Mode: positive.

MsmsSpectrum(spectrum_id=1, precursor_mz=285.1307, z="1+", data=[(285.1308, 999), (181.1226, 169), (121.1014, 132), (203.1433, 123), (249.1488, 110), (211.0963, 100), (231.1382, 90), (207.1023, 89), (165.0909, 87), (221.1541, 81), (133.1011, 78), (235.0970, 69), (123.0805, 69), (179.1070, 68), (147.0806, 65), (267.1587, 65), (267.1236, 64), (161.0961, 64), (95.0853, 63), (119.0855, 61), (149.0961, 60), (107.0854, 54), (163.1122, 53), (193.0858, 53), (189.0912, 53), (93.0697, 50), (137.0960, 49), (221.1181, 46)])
Fragments with one fitting formula: 133.1011 C10H13+, 123.0805 C8H11O+, 121.1014 C9H13+. RT = 5.5 min

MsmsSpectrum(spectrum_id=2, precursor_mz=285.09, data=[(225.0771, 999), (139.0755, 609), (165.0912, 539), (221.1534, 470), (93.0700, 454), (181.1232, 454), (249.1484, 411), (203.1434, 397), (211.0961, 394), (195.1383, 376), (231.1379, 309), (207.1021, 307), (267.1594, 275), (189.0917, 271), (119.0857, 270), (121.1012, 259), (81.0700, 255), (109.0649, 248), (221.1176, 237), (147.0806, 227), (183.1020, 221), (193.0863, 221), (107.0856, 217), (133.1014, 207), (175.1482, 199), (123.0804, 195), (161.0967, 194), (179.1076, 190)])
Fragments with one fitting formula: 139.0755 C8H11O2+, 119.0857 C9H11+, 93.0700 C7H9+. RT = 5.7 min

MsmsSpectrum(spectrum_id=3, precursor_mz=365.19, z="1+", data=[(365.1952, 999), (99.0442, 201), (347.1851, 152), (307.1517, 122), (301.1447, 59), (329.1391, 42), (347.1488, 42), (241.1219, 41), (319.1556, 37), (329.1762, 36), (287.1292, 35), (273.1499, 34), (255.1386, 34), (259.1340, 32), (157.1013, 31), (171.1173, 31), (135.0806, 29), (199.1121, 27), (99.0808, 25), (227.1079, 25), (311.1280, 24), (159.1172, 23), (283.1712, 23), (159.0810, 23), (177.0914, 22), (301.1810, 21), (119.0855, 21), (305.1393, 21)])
Fragments with one fitting formula: 171.1173 C13H15+, 157.1013 C12H13+, 99.0442 C5H7O2+. RT = 5.6 min

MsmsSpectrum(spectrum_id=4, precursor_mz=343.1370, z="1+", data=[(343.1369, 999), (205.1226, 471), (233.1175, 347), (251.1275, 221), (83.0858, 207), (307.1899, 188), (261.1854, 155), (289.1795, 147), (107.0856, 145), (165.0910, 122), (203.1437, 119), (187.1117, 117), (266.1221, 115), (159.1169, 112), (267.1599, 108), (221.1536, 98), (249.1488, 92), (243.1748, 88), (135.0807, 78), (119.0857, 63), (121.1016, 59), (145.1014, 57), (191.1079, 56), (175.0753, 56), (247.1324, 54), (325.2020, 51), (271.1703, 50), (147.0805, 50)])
Fragments with one fitting formula: 159.1169 C12H15+, 107.0856 C8H11+, 83.0858 C6H11+. RT = 5.7 min

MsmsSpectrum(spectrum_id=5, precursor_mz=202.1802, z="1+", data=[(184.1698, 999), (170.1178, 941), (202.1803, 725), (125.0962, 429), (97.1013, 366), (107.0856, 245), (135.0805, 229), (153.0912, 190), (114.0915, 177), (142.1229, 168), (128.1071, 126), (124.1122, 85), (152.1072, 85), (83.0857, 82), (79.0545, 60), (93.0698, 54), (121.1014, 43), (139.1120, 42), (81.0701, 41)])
Fragments with one fitting formula: 142.1229 C8H16NO+, 114.0915 C6H12NO+, 97.1013 C7H13+. RT = 5.6 min

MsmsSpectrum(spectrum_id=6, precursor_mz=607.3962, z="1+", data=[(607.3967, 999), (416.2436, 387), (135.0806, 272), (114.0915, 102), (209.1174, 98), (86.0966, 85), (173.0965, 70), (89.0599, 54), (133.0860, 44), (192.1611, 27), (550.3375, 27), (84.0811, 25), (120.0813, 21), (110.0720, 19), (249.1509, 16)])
Fragments with one fitting formula: 135.0806 C9H11O+, 114.0915 C6H12NO+, 86.0966 C5H12N+. Often a marker: 86.0966 (leucine or isoleucine immonium); isomers are possible. RT = 5.6 min

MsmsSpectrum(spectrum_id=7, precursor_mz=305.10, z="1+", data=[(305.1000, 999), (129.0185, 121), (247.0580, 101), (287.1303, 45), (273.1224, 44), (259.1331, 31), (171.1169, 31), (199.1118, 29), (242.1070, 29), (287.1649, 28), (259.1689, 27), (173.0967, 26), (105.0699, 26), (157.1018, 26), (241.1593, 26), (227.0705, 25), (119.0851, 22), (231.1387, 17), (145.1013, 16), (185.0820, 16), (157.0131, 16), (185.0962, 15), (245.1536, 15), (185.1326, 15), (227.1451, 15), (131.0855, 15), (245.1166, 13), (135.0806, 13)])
Fragments with one fitting formula: 145.1013 C11H13+, 129.0185 C5H5O4+, 105.0699 C8H9+. RT = 5.4 min

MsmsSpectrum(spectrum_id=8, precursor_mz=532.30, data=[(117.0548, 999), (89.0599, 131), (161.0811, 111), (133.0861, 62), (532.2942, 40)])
Fragments with one fitting formula: 161.0811 C7H13O4+, 117.0548 C5H9O3+, 89.0599 C4H9O2+. RT = 5.6 min

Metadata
Source given for the study: environmental samples
Mass spectrometer: Q Exactive
Setting: coral reef, Moorea
Material: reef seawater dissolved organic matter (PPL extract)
Extract: solid-phase extraction (PPL)
Project: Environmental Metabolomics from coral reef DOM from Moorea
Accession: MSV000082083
